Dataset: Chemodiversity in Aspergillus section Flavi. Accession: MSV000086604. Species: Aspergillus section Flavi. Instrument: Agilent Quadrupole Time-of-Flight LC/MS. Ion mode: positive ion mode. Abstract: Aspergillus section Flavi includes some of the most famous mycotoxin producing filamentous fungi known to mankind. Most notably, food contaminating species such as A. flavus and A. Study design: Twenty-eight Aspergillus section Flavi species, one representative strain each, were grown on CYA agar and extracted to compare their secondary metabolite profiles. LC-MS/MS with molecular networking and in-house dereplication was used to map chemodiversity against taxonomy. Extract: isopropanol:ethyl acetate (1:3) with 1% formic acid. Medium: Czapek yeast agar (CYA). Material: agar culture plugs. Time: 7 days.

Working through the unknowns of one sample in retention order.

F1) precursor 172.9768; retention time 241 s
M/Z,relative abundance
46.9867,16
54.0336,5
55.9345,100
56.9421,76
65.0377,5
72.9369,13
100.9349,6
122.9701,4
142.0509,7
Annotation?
Reads as inorganic or metal-containing ion. Confidence 0.80.

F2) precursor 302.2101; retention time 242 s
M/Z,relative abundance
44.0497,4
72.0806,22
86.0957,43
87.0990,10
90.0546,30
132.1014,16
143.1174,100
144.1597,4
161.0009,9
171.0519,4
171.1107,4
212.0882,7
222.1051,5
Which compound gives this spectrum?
Low-mass fragments fit 132.1014 C6H14NO2+, 90.0546 C3H8NO2+, 86.0957 C5H12N+, 72.0806 C4H10N+.

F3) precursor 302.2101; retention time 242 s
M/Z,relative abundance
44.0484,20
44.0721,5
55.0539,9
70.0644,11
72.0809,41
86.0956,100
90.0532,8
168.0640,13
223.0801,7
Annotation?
Ranked ion formulas (unconfirmed): C19H28NO2+ (57% of fragment height). Low-mass fragments fit 86.0956 C5H12N+, 72.0809 C4H10N+, 70.0644 C4H8N+, 55.0539 C4H7+.

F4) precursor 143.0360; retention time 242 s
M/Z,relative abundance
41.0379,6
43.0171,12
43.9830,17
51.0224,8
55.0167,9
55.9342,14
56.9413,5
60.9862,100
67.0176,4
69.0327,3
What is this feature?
Low-mass fragments fit 51.0224 C4H3+, 41.0379 C3H5+.

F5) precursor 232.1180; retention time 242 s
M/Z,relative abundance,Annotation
43.0526,9,
45.0327,100,C2H5O+
45.0594,4,
55.0171,43,C3H3O+
73.0278,19,C3H5O2+
86.0952,41,C5H12N+
100.0367,47,
100.0572,3,
151.9785,24,
174.0610,15,
Best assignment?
Likely formula C10H17NO5 ([M+H]+, ion C10H18NO5+). Confidence 0.71.
Possible structures for C10H17NO5 [M+H]+ (probability): N-succinyl-leucine, CC(C)CC(NC(=O)CCC(=O)O)C(=O)O 0.22; ethyl 3-[(2-ethoxy-2-oxoethyl)-formylamino]propanoate, CCOC(=O)CCN(C=O)CC(=O)OCC 0.15; 2-(3-carboxypropanoylamino)-3-methylpentanoic acid, CCC(C)C(NC(=O)CCC(=O)O)C(=O)O 0.09; other 0.54

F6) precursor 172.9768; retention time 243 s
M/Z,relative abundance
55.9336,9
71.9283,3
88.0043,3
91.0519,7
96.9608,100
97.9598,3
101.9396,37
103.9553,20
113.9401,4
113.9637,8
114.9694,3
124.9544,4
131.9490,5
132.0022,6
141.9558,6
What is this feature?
Reads as inorganic or metal-containing ion. Confidence 0.80.

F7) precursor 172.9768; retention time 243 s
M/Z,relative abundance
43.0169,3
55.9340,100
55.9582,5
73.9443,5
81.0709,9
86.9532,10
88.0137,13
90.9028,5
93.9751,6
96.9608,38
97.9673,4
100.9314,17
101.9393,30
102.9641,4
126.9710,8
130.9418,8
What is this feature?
Reads as inorganic or metal-containing ion. Confidence 0.80.

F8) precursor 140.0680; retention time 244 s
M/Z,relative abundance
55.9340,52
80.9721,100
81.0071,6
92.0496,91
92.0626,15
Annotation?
Best ion formula, uncertain: C5H11NNaO2+. A better scan would help confirm this. Some main peaks are unassigned, so the spectrum may be mixed.
